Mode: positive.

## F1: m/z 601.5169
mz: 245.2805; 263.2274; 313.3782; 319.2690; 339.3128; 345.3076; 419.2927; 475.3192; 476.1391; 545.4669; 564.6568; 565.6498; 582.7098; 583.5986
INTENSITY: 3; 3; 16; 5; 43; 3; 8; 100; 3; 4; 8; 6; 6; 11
Tentative composition C39H69O4+. This scan alone may not settle the call. Much of the strong signal is not assigned to this ion. RT = 50.1 min

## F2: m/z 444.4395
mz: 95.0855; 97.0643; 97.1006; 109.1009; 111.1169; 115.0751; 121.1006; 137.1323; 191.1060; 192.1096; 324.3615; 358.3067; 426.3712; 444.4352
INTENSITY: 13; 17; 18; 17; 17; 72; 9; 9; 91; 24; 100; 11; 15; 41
Tentative composition C27H58NO3+. This scan alone may not settle the call. RT = 50.1 min.
Peaks: 444.4352 C27H58NO3+ precursor | 324.3615 C22H46N+ | 137.1323 C10H17+ | 121.1006 C9H13+ | 115.0751 C6H11O2+ | 111.1169 C8H15+ | 109.1009 C8H13+ | 97.1006 C7H13+ | 97.0643 C6H9O+ | 95.0855 C7H11+

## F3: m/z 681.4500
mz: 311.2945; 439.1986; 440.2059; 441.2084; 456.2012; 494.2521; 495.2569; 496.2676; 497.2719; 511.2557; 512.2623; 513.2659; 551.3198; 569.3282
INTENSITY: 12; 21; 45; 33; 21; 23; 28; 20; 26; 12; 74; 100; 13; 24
Ranked ion formulas (unconfirmed): C38H65O10+ (84% of fragment height). RT = 50.3 min

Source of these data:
Sample origin: Homo sapiens
Instrument: LTQ Orbitrap Velos
Study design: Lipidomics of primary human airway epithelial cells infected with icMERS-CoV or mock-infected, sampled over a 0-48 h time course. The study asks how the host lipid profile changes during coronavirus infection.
Method: lipidomics LC-MS/MS positive mode, HSS T3 column, LTQ Orbitrap Velos
Treatment: mock infection
Time: 48 h
Material: primary human airway epithelial cells
Title: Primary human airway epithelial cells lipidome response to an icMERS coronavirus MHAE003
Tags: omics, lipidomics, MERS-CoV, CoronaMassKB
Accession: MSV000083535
